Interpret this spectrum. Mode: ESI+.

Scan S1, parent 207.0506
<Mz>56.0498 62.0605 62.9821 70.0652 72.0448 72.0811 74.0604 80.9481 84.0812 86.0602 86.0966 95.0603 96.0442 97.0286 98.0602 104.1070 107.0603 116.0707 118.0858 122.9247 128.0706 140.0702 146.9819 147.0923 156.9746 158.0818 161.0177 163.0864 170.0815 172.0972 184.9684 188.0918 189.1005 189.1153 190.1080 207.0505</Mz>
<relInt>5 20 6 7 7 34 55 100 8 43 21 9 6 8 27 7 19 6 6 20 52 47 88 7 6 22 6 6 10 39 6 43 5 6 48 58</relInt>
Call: Fragments with one fitting formula: 128.0706 C6H10NO2+, 118.0858 C5H12NO2+, 107.0603 C6H7N2+, 97.0286 C5H5O2+, 96.0442 C5H6NO+, 86.0602 C4H8NO+, 72.0448 C3H6NO+, 56.0498 C3H6N+. Formula: undetermined. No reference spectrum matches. RT = 0.3 min

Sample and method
Source: Homo sapiens
Acquired on: Q Exactive
Time: waking
Material: saliva
Extract: 80% methanol
Title: SEED - Saliva Dataset
Accession: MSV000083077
